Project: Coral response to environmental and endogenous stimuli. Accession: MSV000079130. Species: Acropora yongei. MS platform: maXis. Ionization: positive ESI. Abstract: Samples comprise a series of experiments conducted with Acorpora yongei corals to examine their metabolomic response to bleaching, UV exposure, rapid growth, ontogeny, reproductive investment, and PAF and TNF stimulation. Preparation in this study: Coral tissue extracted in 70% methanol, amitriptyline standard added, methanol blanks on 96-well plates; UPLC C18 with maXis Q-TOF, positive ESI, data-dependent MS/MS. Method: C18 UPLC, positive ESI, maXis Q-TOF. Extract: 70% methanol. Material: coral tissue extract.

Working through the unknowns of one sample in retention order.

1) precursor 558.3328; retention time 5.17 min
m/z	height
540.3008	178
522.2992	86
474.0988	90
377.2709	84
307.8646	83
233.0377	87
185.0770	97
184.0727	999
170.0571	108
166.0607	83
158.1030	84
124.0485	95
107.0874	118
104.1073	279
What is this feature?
[M]+ of C27H49N3O7P; a weak lead is CCCCCCCCCCCCCCCC(=O)Nc1cc([N+](=O)[O-])ccc1OP(=O)(O)OCC[N+](C)(C)C or something close to it. A better scan would help confirm this.
Peaks:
104.1073 C5H14NO+
Chance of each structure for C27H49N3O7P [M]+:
64% CCCCCCCCCCCCCCCC(=O)Nc1cc([N+](=O)[O-])ccc1OP(=O)(O)OCC[N+](C)(C)C
36% not listed

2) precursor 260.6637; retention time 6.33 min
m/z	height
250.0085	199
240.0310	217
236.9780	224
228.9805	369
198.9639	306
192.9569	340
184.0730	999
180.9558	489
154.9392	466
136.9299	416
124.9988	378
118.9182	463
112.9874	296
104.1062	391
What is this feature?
Reads as inorganic or metal-containing ion. A better scan would help confirm this.

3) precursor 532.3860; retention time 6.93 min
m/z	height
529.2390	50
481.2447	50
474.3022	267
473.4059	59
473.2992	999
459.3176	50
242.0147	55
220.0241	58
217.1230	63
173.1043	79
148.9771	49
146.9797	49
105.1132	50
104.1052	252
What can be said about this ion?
Tentative composition C28H54NO8+. This spectrum alone may not be enough to confirm it.

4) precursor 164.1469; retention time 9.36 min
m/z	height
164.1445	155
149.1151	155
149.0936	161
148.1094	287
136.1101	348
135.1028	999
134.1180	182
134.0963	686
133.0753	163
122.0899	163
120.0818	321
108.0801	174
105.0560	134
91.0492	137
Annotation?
Likely formula C11H17N ([M+H]+, ion C11H18N+).
Peaks:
108.0801 C7H10N+
120.0818 C8H10N+
134.0963 C9H12N+
136.1101 C9H14N+
164.1445 C11H18N+ precursor

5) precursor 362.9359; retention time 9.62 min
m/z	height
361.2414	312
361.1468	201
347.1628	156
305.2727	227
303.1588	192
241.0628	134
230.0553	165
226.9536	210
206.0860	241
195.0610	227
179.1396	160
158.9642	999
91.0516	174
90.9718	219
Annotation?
Reads as inorganic or metal-containing ion. A better scan would help confirm this.

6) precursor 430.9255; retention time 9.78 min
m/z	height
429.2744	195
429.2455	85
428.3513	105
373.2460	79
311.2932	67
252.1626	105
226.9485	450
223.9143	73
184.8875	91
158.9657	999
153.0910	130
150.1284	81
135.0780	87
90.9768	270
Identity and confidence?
Reads as inorganic or metal-containing ion.

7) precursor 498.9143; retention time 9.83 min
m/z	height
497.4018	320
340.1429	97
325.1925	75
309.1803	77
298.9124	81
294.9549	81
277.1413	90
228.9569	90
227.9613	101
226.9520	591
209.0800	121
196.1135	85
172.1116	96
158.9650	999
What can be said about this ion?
Reads as inorganic or metal-containing ion. A better scan would help confirm this.

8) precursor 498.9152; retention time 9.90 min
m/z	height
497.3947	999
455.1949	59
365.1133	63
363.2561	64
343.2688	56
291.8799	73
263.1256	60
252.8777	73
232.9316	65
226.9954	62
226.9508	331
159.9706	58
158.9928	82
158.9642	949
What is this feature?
Reads as inorganic or metal-containing ion. A better scan would help confirm this.

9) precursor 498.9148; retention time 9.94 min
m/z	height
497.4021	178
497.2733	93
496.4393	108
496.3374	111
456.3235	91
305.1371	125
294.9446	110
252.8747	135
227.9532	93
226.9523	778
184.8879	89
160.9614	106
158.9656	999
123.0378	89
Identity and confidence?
Reads as inorganic or metal-containing ion. A better scan would help confirm this.

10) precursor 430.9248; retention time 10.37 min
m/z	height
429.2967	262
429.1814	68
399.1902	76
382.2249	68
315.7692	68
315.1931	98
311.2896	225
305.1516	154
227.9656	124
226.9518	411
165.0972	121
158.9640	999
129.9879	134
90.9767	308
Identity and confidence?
Reads as inorganic or metal-containing ion.

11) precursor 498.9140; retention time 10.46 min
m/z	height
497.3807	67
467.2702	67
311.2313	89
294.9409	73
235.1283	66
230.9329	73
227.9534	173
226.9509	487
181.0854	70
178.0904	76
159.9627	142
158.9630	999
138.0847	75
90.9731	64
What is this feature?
Reads as inorganic or metal-containing ion.

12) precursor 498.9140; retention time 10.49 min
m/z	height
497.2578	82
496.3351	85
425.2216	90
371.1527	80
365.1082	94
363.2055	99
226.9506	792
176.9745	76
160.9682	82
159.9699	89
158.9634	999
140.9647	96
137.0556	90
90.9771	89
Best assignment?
Reads as inorganic or metal-containing ion. A better scan would help confirm this.

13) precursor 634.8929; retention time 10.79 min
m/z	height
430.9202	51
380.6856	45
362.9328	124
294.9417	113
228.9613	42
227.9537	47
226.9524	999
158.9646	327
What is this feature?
Reads as inorganic or metal-containing ion.

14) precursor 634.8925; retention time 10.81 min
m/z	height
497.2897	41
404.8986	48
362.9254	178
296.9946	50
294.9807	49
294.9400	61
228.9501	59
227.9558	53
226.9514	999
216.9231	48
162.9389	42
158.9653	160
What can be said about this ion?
Reads as inorganic or metal-containing ion. A better scan would help confirm this.

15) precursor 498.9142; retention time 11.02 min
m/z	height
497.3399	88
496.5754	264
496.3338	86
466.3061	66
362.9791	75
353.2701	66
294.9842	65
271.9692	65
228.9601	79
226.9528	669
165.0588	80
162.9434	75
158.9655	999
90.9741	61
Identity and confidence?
Reads as inorganic or metal-containing ion. A better scan would help confirm this.
